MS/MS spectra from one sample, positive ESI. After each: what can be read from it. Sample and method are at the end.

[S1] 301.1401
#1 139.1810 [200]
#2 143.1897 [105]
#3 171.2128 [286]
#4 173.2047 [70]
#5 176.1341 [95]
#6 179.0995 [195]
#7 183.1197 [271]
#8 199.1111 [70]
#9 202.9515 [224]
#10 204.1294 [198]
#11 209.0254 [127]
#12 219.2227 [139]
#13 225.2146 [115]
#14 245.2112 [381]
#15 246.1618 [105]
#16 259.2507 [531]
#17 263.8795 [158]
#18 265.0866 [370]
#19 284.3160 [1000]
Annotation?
Best ion formula, uncertain: C16H22NaO4+. This scan alone may not settle the call. Much of the strong signal is not assigned to this ion. RT = 76.9 min

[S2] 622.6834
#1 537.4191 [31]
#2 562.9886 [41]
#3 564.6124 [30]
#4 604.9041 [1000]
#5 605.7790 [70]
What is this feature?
Best ion formula, uncertain: C42H88NO+. RT = 76.9 min

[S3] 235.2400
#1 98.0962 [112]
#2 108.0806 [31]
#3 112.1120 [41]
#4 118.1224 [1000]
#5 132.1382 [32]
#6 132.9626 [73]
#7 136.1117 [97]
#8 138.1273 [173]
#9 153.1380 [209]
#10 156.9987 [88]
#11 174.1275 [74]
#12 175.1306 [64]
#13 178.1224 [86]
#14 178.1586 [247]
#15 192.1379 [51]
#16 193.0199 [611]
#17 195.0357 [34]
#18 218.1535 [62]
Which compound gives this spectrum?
Possibly a dimer of the ion at 118.1224. No confident formula. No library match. RT = 76.9 min

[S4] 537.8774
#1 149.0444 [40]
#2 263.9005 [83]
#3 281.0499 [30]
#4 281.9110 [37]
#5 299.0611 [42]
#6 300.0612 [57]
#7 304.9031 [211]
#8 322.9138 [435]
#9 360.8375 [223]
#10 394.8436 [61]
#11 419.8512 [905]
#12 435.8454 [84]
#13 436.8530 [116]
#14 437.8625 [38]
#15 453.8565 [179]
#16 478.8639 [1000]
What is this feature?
Likely inorganic or metal-containing ion. RT = 77.0 min

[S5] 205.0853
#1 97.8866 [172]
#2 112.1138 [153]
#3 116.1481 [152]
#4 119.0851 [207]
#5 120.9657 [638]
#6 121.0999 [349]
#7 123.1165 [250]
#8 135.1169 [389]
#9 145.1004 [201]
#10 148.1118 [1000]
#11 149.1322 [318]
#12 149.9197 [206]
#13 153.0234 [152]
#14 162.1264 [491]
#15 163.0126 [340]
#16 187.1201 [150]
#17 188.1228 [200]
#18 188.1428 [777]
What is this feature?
Best ion formula, uncertain: C12H13O3+. This scan alone may not settle the call. RT = 77.1 min

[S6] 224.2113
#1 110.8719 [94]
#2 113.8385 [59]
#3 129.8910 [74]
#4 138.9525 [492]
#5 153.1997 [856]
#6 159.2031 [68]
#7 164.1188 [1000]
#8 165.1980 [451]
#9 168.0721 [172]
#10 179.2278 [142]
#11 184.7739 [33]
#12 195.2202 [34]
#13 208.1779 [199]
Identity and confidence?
Composition C13H26N3+; not identified further. This scan alone may not settle the call. Much of the strong signal is not assigned to this ion. RT = 77.1 min

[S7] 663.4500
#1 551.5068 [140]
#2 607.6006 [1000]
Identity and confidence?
Composition C42H64O4P+; not identified further. This scan alone may not settle the call. Much of the strong signal is not assigned to this ion. RT = 77.2 min

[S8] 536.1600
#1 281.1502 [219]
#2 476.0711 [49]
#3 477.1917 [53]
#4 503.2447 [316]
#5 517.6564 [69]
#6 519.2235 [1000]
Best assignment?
Likely siloxane background ion. This scan alone may not settle the call. RT = 77.2 min

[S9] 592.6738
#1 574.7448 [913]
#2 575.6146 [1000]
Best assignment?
Best ion formula, uncertain: C41H86N+. This scan alone may not settle the call. RT = 77.3 min

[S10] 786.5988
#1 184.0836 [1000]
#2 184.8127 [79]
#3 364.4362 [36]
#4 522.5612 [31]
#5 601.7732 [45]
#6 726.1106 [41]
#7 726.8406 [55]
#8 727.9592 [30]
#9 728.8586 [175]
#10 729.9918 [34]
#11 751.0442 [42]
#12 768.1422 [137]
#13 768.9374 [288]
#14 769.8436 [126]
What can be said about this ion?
Best ion formula, uncertain: C44H85NO8P+. Much of the strong signal is not assigned to this ion. RT = 77.4 min

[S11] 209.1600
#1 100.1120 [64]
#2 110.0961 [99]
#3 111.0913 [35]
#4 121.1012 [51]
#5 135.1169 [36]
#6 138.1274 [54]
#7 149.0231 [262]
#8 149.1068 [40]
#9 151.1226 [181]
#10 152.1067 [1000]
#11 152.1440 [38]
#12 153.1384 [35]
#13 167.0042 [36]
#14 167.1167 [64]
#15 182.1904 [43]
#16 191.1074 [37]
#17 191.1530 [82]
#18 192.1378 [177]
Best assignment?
No confident formula. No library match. RT = 77.4 min

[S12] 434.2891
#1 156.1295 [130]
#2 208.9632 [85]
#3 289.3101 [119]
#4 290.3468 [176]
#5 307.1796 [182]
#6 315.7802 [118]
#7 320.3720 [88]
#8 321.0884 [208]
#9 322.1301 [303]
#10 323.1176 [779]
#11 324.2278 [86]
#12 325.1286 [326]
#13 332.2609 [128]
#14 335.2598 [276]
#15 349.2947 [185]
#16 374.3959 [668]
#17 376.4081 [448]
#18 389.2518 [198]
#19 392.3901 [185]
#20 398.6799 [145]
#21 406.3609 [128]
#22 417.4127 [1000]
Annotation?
Best ion formula, uncertain: C25H40NO5+. Much of the strong signal is not assigned to this ion. RT = 77.4 min

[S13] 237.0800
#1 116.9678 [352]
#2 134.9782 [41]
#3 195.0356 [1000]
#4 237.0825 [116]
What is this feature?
Reads as calcium adduct ion (CaC8H21O3S+). RT = 77.4 min

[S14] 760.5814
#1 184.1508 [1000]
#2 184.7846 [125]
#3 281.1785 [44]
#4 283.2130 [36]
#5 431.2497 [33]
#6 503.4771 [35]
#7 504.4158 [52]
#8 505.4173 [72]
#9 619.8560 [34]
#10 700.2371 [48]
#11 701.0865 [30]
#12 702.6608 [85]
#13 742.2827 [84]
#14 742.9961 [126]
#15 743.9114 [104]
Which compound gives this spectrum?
Best ion formula, uncertain: C42H83NO8P+. This scan alone may not settle the call. Much of the strong signal is not assigned to this ion. RT = 77.5 min

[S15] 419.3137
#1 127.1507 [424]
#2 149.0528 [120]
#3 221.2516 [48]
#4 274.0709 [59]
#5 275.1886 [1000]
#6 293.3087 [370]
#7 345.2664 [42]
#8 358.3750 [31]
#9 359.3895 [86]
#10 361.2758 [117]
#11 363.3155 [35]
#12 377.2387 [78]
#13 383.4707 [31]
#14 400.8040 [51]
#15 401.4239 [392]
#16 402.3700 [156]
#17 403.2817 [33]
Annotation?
Best ion formula, uncertain: C26H43O4+. This scan alone may not settle the call. Much of the strong signal is not assigned to this ion. RT = 77.6 min

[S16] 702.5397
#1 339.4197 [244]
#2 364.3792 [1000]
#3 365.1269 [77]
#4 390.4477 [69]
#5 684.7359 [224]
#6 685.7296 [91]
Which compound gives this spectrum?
Composition C39H77NO7P+; not identified further. This scan alone may not settle the call. Much of the strong signal is not assigned to this ion. RT = 77.7 min

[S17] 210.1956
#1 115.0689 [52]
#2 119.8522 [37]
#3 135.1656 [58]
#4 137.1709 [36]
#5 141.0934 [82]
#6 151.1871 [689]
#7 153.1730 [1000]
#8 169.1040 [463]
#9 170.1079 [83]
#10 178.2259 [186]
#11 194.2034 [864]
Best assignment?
Composition C12H24N3+; not identified further. This scan alone may not settle the call. Much of the strong signal is not assigned to this ion. RT = 77.7 min

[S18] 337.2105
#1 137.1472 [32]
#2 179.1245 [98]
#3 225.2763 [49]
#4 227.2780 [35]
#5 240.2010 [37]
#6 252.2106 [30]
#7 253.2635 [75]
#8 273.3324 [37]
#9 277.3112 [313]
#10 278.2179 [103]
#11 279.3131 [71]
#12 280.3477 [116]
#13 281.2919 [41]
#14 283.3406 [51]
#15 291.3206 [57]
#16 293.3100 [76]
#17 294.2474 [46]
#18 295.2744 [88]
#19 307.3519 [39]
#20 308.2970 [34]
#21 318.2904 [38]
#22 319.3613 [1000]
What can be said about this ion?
Best ion formula, uncertain: C18H29N2O4+. This scan alone may not settle the call. Much of the strong signal is not assigned to this ion. RT = 77.7 min

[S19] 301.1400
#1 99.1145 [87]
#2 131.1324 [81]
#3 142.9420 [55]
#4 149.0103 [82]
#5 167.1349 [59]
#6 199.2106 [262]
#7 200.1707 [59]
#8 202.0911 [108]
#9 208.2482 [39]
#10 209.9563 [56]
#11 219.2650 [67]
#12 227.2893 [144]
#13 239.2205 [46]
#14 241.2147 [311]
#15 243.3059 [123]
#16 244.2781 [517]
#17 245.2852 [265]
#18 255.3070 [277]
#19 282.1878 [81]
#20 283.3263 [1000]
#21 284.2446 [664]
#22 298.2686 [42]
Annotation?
Best ion formula, uncertain: C16H22NaO4+. Another ion of the same compound would help confirm this. RT = 77.9 min

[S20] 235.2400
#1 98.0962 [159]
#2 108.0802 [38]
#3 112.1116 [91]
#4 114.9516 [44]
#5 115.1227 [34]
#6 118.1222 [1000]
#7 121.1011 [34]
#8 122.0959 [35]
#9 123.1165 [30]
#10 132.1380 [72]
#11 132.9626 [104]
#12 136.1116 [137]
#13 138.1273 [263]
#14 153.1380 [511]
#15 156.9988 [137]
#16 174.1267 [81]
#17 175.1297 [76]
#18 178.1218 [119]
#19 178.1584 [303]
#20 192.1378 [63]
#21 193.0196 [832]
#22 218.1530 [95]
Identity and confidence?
Possibly a dimer of the ion at 118.1222. No confident formula. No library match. RT = 77.9 min

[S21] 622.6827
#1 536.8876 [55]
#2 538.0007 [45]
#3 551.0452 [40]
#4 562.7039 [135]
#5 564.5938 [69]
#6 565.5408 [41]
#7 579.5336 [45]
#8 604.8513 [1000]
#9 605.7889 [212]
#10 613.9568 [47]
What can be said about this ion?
Best ion formula, uncertain: C42H88NO+. This scan alone may not settle the call. RT = 78.0 min

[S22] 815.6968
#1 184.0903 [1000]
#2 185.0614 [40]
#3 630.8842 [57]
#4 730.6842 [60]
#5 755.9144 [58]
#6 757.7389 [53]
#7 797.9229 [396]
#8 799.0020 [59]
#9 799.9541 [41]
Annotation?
Best ion formula, uncertain: C47H96N2O6P+. RT = 78.1 min

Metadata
Organism or sample type: Homo sapiens
Mass spectrometer: LTQ Orbitrap Velos
Time: 12 h
Material: primary human airway epithelial cells
Treatment: icMERS-CoV infection
Method: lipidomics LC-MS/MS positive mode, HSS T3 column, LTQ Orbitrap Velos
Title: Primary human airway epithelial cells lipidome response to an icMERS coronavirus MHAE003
